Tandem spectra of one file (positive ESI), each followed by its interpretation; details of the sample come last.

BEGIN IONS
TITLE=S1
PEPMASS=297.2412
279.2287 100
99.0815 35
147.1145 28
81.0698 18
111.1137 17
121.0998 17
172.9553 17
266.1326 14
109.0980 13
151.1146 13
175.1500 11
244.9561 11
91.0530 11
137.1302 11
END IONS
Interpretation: The ion is C18H33O3+. RT 8.2 min.

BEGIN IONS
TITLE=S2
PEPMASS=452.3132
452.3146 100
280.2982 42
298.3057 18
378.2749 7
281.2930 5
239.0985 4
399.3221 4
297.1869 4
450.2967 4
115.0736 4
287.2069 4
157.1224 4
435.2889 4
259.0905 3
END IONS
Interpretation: Best ion formula, uncertain: C22H47NO6P+. RT 8.1 min.
Fragment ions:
  157.1224 C9H17O2+
  280.2982 C19H38N+
  378.2749 C19H41NO4P+ (loss of C3H6O2)
  435.2889 C22H44O6P+ (loss of NH3)
  452.3146 C22H47NO6P+ (precursor)

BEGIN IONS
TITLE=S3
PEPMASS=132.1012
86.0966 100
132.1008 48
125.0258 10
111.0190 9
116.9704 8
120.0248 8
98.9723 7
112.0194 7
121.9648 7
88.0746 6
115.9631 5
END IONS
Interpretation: Tentatively Leucine, CC(C)CC(N)C(=O)O or a related isomer (C6H13NO2, [M+H]+). Likely class: Carboxylic acids and derivatives. This scan alone may not settle the call. RT 8.2 min.
Chance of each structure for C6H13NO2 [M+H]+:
  Leucine, CC(C)CC(N)C(=O)O 0.52
  Isoleucine, CCC(C)C(N)C(=O)O 0.06
  something else 0.42
Fragment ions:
  86.0966 C5H12N+ (loss of CH2O2)
  88.0746 C4H10NO+ (loss of C2H4O)
  132.1008 C6H14NO2+ (precursor)

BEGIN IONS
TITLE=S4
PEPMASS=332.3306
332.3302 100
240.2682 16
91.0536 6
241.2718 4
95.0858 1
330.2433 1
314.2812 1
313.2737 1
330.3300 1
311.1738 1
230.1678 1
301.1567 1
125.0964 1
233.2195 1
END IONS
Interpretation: Tentatively Benzyl-dimethyl-tetradecylammonium, CCCCCCCCCCCCCC[N+](C)(C)Cc1ccccc1 or a related isomer (C23H42N, [M]+). Likely class: Benzene and substituted derivatives. This scan alone may not settle the call. RT 8.2 min.
Chance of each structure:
  Benzyl-dimethyl-tetradecylammonium, CCCCCCCCCCCCCC[N+](C)(C)Cc1ccccc1 as [M]+ 0.54
  N-benzylhexadecan-1-amine, CCCCCCCCCCCCCCCCNCc1ccccc1 as [M+H]+ 0.05
  Piptamine(antibiotic), CCCCCCCCCCCCCCCN(C)Cc1ccccc1 as [M+H]+ 0.04
  something else 0.37
Fragment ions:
  91.0536 C7H7+
  95.0858 C7H11+
  240.2682 C16H34N+ (loss of C7H8)
  332.3302 C23H42N+ (precursor)

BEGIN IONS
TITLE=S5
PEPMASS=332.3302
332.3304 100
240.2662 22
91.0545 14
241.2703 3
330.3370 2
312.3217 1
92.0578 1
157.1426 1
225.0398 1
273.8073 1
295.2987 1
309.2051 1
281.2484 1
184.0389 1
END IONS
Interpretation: Tentatively Benzyl-dimethyl-tetradecylammonium, CCCCCCCCCCCCCC[N+](C)(C)Cc1ccccc1 or a related isomer (C23H42N, [M]+). Likely class: Benzene and substituted derivatives. This scan alone may not settle the call. RT 8.2 min.
Chance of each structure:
  Benzyl-dimethyl-tetradecylammonium, CCCCCCCCCCCCCC[N+](C)(C)Cc1ccccc1 as [M]+ 0.57
  N-benzylhexadecan-1-amine, CCCCCCCCCCCCCCCCNCc1ccccc1 as [M+H]+ 0.03
  something else 0.40
Fragment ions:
  91.0545 C7H7+
  240.2662 C16H34N+ (loss of C7H8)
  332.3304 C23H42N+ (precursor)

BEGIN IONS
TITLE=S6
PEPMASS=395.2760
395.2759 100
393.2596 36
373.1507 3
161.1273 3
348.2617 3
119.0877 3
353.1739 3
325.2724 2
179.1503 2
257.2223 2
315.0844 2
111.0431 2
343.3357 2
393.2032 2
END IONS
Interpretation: Best ion formula, uncertain: C23H39O5+. The call may need more than this one scan. RT 8.1 min.

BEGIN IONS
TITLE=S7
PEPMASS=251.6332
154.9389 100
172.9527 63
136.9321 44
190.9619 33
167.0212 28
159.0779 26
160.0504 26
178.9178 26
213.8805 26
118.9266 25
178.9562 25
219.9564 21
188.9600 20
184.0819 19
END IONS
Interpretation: Likely inorganic or metal-containing ion. This scan alone may not settle the call. RT 8.0 min.

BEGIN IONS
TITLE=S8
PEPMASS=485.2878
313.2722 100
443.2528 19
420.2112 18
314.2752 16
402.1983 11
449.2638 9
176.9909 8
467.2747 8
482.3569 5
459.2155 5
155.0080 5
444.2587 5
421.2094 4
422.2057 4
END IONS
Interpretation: Probably LPG 16:0, C22H45O9P, as [M+H]+. RT 8.0 min.
Fragment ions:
  313.2722 C19H37O3+
  449.2638 C22H42O7P+ (loss of 2 H2O)
  467.2747 C22H44O8P+ (loss of H2O)

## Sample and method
Sample origin: Mus musculus
MS platform: maXis
Health: NASH, obesity, HCC
Extract: ethanol-water (9:1)
Treatment: high-fat diet
Genotype: wild type
Antibiotics: none
Time: 11 months
Method: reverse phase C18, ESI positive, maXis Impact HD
Material: feces
Strain: C57Bl/6
Project: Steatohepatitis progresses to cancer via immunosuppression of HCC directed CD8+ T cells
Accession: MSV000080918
